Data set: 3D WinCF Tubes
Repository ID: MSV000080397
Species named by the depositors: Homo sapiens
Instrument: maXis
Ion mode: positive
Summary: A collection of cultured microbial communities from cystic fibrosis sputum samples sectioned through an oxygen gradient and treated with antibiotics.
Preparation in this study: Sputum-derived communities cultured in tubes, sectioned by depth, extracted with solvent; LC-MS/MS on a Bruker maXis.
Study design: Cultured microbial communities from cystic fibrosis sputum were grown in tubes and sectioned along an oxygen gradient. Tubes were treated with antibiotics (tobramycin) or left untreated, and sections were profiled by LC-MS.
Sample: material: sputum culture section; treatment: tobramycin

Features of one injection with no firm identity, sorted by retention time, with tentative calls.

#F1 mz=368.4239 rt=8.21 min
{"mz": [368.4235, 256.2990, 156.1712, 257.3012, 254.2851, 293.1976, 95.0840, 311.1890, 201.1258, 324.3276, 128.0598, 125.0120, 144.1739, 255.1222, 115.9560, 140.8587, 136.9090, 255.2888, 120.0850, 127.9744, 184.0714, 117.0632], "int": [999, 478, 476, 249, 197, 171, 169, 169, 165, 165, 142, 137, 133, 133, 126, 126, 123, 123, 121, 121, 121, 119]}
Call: C25H54N+; most likely C25H54N as [M]+. No structure assigned. Much of the strong signal is not assigned to this ion.

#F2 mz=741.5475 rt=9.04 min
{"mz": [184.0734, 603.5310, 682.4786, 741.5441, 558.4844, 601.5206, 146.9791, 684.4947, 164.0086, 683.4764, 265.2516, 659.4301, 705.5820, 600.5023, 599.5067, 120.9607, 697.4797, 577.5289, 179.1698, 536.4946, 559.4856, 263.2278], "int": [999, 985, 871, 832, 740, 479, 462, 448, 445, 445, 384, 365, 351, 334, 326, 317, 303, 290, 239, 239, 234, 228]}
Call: Ion formula probably C39H79N2NaO7P+. A better scan would help confirm this.
Peaks:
- 164.0086 C2H8NNaO4P+
- 600.5023 C33H72NNaO4P+
- 682.4786 C36H70NNaO7P+ loss of C3H9N
- 683.4764 C35H69N2NaO7P+ loss of C4H10
- 684.4947 C36H72NNaO7P+ loss of C3H7N
- 741.5441 precursor

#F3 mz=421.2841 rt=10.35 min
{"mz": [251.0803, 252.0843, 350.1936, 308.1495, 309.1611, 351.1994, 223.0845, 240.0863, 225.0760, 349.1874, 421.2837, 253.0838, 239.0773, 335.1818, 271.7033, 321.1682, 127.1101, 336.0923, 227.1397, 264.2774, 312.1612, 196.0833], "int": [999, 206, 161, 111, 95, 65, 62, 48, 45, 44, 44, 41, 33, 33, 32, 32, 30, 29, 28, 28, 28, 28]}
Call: C27H37N2O2+; most likely C27H36N2O2 as [M+H]+. No structure assigned. A better scan would help confirm this.
Peaks:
- 223.0845 C14H11N2O+
- 251.0803 C15H11N2O2+
- 309.1611 C19H21N2O2+
- 349.1874 C22H25N2O2+ loss of C5H12
- 421.2837 precursor
Chance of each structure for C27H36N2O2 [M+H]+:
- 1-(2-ethylhexylamino)-4-(pentylamino)anthracene-9,10-dione, CCCCCNc1ccc(NCC(CC)CCCC)c2c1C(=O)c1ccccc1C2=O: 0.27
- CCCCC(CC)CNc1ccc(NCCC(C)C)c2c1C(=O)c1ccccc1C2=O: 0.14
- something else: 0.59

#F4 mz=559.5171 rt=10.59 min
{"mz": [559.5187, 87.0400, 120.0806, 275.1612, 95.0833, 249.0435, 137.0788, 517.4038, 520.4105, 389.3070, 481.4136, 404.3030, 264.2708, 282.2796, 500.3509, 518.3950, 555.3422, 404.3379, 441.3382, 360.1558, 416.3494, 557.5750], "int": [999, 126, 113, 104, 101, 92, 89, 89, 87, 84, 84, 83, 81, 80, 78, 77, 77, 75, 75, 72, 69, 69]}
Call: Ion formula probably C34H68N2NaO2+. This ion alone may not settle the call.

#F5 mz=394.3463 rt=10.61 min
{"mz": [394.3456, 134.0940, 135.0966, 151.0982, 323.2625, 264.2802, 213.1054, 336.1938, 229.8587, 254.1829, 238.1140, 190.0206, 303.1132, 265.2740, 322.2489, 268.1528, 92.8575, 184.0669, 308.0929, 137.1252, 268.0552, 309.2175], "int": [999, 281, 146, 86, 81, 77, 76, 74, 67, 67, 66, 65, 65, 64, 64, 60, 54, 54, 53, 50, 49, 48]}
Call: Composition C28H44N+; not identified further. A better scan would help confirm this.

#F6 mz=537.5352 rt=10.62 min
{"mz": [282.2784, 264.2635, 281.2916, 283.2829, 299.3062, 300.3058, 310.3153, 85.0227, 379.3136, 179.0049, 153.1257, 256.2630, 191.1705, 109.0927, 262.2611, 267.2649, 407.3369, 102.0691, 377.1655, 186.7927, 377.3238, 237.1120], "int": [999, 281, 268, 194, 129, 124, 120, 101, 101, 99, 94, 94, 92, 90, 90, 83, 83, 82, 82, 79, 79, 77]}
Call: Ion formula probably C34H69N2O2+. Much of the strong signal is not assigned to this ion.

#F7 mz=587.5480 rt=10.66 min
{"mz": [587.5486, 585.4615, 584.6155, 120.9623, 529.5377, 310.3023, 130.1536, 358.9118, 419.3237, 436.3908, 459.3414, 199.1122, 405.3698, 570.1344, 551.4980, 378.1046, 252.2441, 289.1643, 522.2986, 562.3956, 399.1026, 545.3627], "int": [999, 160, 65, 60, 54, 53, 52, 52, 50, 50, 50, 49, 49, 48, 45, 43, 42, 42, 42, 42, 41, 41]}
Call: Composition C36H72N2NaO2+; not identified further. This ion alone may not settle the call.

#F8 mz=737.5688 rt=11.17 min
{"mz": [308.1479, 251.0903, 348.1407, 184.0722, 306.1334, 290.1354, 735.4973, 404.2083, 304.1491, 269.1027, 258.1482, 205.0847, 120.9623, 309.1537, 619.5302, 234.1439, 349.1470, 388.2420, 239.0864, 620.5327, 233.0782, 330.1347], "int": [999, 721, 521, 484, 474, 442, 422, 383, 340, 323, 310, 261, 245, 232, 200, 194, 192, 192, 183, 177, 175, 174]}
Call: No confident formula. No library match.

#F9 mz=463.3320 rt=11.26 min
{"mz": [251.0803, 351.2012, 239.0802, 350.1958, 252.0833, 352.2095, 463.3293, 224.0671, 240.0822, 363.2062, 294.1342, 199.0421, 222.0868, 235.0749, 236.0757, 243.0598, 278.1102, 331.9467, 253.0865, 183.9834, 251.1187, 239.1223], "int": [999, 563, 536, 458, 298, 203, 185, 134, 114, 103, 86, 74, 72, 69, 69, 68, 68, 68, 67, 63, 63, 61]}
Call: [M+H]+ of C30H42N2O2; a weak lead is 1,4-bis(octylamino)anthracene-9,10-dione, CCCCCCCCNc1ccc(NCCCCCCCC)c2c1C(=O)c1ccccc1C2=O or something close to it. Likely class: Anthracenes.
Peaks:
- 235.0749 C16H11O2+
- 239.0802 C14H11N2O2+
- 251.0803 C15H11N2O2+
- 251.1187 C16H15N2O+
- 363.2062 C23H27N2O2+
- 463.3293 precursor
Chance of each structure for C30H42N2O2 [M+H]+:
- 1,4-bis(2-ethylhexylamino)anthracene-9,10-dione, CCCCC(CC)CNc1ccc(NCC(CC)CCCC)c2c1C(=O)c1ccccc1C2=O: 0.30
- 1,4-bis(octylamino)anthracene-9,10-dione, CCCCCCCCNc1ccc(NCCCCCCCC)c2c1C(=O)c1ccccc1C2=O: 0.15
- something else: 0.55

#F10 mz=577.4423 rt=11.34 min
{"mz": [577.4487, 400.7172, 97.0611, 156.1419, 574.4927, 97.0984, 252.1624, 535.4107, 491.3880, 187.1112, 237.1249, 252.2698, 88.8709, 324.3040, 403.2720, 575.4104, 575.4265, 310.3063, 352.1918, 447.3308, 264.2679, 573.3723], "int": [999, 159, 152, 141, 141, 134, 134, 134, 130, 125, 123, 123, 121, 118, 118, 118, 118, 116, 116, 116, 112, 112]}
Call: Ion formula probably C35H61O6+. A better scan would help confirm this. Much of the strong signal is not assigned to this ion.

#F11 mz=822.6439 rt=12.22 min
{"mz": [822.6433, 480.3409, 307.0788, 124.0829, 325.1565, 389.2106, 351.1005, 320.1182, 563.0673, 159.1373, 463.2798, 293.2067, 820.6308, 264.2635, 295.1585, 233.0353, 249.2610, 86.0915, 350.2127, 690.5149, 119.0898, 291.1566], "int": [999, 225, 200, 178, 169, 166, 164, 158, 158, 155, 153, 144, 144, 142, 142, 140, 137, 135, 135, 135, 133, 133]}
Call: Ion formula probably C46H89NNaO9+. This ion alone may not settle the call.

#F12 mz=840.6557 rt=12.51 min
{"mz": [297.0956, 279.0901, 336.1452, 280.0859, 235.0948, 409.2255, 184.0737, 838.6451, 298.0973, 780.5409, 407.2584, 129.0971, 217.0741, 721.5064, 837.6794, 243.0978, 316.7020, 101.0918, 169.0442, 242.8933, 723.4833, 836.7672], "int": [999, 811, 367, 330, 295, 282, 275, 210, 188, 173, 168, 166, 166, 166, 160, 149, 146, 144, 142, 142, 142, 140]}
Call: Ion formula probably C48H90NO10+. A better scan would help confirm this.
Peaks:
- 235.0948 C13H15O4+
- 297.0956 C14H17O7+
- 336.1452 C17H22NO6+
- 407.2584 C27H35O3+

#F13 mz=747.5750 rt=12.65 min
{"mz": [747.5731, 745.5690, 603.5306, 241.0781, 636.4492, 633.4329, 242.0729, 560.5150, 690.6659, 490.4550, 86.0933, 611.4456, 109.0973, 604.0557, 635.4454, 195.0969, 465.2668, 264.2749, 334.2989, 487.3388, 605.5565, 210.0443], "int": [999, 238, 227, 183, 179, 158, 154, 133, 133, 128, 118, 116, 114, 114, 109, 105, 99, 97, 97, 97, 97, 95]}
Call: Ion formula probably C43H80NaO8+. This ion alone may not settle the call.
